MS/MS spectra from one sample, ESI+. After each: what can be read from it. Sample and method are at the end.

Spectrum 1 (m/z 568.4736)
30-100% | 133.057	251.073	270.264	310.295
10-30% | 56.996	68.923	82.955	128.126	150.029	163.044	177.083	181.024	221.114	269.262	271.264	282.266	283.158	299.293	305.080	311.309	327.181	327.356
Small ions: 150.029 C6H4N3O2+, 56.996 C2HO2+. Formula: undetermined. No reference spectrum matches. Retention time: 429 s.

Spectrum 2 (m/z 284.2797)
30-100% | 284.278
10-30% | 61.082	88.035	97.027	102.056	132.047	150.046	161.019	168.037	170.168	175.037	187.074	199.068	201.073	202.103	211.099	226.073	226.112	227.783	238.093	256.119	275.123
Formula: undetermined. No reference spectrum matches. Retention time: 423 s.

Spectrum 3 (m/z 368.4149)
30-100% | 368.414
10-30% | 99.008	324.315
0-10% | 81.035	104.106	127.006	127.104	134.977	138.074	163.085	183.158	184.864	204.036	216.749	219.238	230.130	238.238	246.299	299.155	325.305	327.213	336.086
Small ions: 104.106 C5H14NO+, 99.008 C4H3O3+. Formula: undetermined. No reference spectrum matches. Retention time: 453 s.

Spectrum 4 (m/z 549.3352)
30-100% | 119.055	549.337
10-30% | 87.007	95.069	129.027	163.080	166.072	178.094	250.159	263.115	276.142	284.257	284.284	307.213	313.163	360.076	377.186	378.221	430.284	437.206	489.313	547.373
Losses from the precursor: C2H4O2 to 489.313. Small ions: 87.007 C3H3O3+. Formula: undetermined. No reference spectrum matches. Retention time: 411 s.

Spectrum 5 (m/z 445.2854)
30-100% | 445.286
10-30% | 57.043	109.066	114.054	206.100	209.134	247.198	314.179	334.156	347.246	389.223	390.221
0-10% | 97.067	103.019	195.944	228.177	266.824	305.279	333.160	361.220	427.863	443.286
Losses from the precursor: C4H8 to 389.223. Small ions: 109.066 C7H9O+. Formula: undetermined. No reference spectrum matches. Retention time: 412 s.

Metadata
Organism: Homo sapiens
MS platform: maXis
Sample: method: C18 reversed-phase, positive ESI, maXis qTOF; material: mouth rinse
Data set: Cross Sectional CF Sputum Samples
